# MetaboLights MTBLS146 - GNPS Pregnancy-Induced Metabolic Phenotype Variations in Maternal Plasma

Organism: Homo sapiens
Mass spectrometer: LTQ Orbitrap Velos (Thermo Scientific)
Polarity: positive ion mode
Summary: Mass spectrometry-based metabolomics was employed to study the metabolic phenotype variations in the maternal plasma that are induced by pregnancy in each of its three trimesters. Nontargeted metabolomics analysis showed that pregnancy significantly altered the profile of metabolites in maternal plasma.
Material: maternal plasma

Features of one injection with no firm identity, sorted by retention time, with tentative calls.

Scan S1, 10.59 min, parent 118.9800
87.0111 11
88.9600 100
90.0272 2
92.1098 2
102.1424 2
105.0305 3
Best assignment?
Likely inorganic or metal-containing ion. This scan alone may not settle the call.

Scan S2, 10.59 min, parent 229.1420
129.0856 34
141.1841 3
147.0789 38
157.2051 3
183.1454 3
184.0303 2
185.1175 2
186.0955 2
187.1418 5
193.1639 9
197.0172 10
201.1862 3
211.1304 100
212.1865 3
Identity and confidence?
Tentative composition C12H21O4+. This scan alone may not settle the call.

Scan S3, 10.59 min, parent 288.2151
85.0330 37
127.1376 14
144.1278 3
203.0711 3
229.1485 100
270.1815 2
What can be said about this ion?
Tentative composition C15H30NO4+. This scan alone may not settle the call. Some main peaks are unassigned, so the spectrum may be mixed.

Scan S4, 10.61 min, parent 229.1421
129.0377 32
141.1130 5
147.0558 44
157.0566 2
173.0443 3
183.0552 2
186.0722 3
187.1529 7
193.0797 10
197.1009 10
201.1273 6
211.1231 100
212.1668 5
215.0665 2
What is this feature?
Tentative composition C12H21O4+. This scan alone may not settle the call. Some main peaks are unassigned, so the spectrum may be mixed.

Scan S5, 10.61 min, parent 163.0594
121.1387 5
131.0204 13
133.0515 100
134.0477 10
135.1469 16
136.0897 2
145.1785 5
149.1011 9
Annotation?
Tentative composition C6H11O5+. This scan alone may not settle the call.

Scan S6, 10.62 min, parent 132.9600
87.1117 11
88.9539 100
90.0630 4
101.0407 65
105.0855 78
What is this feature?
Likely inorganic or metal-containing ion. This scan alone may not settle the call.

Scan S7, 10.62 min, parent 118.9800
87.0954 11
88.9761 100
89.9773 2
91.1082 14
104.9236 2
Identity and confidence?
Likely inorganic or metal-containing ion.

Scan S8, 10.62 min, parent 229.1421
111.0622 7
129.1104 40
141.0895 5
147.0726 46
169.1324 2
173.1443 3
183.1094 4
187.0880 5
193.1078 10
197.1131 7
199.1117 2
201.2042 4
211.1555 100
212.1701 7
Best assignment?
Tentative composition C12H21O4+. This scan alone may not settle the call. Some main peaks are unassigned, so the spectrum may be mixed.

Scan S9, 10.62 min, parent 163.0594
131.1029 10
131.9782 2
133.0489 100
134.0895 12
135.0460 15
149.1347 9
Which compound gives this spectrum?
Tentative composition C6H11O5+. This scan alone may not settle the call.
Peak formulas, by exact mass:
133.0489: C5H9O4+

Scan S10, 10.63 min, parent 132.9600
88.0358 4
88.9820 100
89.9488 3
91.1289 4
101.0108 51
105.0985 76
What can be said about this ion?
Likely inorganic or metal-containing ion. This scan alone may not settle the call.

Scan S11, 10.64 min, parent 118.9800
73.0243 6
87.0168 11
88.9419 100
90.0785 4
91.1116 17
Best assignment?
Likely inorganic or metal-containing ion. This scan alone may not settle the call.

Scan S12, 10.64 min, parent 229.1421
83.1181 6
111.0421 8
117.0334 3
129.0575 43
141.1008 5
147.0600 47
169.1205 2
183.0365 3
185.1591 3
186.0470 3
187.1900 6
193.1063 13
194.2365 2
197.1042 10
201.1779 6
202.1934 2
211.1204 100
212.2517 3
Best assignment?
Tentative composition C12H21O4+. This scan alone may not settle the call. Some main peaks are unassigned, so the spectrum may be mixed.

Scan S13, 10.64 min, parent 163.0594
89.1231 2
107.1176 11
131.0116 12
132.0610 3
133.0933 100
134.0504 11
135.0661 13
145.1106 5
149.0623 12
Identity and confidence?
Tentative composition C6H11O5+. This scan alone may not settle the call. Some main peaks are unassigned, so the spectrum may be mixed.

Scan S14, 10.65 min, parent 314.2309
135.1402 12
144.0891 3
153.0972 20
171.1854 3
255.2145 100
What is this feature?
Tentative composition C17H32NO4+. This scan alone may not settle the call. Some main peaks are unassigned, so the spectrum may be mixed.

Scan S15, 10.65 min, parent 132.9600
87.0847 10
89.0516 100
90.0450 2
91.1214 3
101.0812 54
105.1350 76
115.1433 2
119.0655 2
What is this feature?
Likely inorganic or metal-containing ion. This scan alone may not settle the call.

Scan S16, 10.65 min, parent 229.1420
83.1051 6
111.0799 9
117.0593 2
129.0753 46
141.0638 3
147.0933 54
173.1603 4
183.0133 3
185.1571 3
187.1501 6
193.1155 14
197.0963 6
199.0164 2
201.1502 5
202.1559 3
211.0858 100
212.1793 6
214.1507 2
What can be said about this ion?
Tentative composition C12H21O4+. This scan alone may not settle the call. Some main peaks are unassigned, so the spectrum may be mixed.

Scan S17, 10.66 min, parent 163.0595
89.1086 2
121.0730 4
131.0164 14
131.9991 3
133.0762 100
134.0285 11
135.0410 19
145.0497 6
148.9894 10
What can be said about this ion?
Tentative composition C6H11O5+. This scan alone may not settle the call. Some main peaks are unassigned, so the spectrum may be mixed.

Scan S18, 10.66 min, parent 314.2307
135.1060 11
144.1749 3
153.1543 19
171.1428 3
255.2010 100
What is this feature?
Tentative composition C17H32NO4+. This scan alone may not settle the call. Some main peaks are unassigned, so the spectrum may be mixed.

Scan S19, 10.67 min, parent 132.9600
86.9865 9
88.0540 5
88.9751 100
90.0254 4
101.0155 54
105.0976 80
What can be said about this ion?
Likely inorganic or metal-containing ion. This scan alone may not settle the call.
